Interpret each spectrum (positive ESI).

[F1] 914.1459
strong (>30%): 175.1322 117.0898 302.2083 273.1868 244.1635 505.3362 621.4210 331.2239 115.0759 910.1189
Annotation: By mass alone: 115.0759 C6H11O2+. tR 8.9 min.

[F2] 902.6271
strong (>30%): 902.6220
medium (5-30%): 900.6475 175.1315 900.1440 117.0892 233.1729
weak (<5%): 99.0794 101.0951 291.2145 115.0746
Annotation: No annotation. tR 8.9 min.

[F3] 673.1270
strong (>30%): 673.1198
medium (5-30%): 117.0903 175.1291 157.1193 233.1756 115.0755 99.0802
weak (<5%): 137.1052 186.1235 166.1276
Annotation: By mass alone: 115.0755 C6H11O2+, 99.0802 C6H11O+. tR 8.9 min.

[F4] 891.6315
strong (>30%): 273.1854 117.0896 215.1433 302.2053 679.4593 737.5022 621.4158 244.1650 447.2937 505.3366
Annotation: Unassigned. tR 9.0 min.

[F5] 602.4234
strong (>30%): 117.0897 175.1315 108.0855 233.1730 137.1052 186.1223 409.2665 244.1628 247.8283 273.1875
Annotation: Unassigned. tR 9.0 min.

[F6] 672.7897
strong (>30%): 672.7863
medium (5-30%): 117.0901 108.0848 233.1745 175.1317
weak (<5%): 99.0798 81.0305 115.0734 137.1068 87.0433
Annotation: By mass alone: 137.1068 C8H13N2+, 87.0433 C4H7O2+. tR 9.0 min.

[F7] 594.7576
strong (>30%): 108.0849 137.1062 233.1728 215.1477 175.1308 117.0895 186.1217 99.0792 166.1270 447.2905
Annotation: No annotation. tR 9.0 min.

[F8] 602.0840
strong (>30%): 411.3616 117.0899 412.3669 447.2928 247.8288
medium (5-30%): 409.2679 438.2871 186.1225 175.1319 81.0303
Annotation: Not annotated. tR 9.0 min.

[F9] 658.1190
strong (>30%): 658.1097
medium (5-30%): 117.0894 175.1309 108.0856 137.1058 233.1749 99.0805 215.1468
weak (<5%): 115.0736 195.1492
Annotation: By mass alone: 99.0805 C6H11O+. tR 9.0 min.

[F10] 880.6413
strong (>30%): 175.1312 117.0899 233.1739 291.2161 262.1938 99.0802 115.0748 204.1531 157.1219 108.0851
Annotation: By mass alone: 157.1219 C9H17O2+, 99.0802 C6H11O+. tR 9.0 min.

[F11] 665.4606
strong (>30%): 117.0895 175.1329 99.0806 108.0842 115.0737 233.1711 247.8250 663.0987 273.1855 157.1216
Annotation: By mass alone: 99.0806 C6H11O+. tR 9.0 min.

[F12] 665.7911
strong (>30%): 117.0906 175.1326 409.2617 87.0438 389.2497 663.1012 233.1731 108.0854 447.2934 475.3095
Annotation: By mass alone: 87.0438 C4H7O2+. tR 9.0 min.

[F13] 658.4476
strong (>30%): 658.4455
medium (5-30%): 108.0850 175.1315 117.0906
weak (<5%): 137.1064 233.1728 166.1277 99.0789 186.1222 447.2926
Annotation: By mass alone: 137.1064 C8H13N2+. tR 9.0 min.

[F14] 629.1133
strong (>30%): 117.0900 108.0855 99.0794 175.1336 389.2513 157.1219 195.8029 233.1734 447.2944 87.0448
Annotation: By mass alone: 157.1219 C9H17O2+. tR 9.1 min.

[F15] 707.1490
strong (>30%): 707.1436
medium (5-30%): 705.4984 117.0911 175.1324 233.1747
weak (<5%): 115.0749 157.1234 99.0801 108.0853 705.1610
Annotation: By mass alone: 117.0911 C6H13O2+, 99.0801 C6H11O+. tR 9.1 min.

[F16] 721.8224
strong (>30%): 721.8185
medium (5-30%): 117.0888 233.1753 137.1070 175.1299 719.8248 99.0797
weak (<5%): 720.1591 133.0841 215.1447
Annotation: By mass alone: 137.1070 C8H13N2+. tR 9.1 min.

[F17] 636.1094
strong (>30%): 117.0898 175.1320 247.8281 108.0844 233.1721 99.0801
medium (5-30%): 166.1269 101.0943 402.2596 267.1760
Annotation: By mass alone: 99.0801 C6H11O+. tR 9.1 min.

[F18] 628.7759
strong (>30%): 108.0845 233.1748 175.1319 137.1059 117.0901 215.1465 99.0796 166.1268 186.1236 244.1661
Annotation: Unknown. tR 9.1 min.

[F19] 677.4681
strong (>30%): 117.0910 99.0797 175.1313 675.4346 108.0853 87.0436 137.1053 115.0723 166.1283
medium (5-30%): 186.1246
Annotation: By mass alone: 117.0910 C6H13O2+, 87.0436 C4H7O2+. tR 9.1 min.

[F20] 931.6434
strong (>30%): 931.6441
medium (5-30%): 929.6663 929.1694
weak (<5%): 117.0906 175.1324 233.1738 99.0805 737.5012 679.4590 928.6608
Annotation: By mass alone: 99.0805 C6H11O+. tR 9.2 min.

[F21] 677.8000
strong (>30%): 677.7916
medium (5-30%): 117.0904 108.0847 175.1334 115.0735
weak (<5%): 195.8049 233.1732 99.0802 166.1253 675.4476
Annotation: By mass alone: 99.0802 C6H11O+. tR 9.2 min.

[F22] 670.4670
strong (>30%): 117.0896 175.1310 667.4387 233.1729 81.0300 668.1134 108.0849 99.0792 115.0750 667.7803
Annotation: By mass alone: 115.0750 C6H11O2+. tR 9.2 min.

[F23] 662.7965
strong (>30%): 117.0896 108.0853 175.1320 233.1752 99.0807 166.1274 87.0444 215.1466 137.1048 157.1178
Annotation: By mass alone: 99.0807 C6H11O+, 87.0444 C4H7O2+. tR 9.2 min.

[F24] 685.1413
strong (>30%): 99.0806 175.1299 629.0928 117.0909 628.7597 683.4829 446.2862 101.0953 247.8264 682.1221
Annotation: By mass alone: 117.0909 C6H13O2+, 99.0806 C6H11O+. tR 9.2 min.

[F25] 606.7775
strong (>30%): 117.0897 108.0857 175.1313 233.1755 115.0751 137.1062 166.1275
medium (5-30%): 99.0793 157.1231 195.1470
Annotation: By mass alone: 115.0751 C6H11O2+. tR 9.2 min.

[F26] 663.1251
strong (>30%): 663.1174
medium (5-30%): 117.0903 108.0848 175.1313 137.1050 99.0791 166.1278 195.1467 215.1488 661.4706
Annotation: Not annotated. tR 9.2 min.

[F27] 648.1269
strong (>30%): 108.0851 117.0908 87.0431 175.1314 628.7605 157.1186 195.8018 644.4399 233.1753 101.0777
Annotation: By mass alone: 117.0908 C6H13O2+. tR 9.2 min.

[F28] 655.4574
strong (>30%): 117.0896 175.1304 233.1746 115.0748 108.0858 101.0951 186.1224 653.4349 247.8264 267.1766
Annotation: Unassigned. tR 9.2 min.

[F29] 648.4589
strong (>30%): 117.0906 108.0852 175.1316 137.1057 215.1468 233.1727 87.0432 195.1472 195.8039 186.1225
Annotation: By mass alone: 87.0432 C4H7O2+. tR 9.3 min.

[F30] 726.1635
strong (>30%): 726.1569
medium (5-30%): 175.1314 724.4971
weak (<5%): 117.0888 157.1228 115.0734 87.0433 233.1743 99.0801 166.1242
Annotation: By mass alone: 157.1228 C9H17O2+, 99.0801 C6H11O+, 87.0433 C4H7O2+. tR 9.3 min.
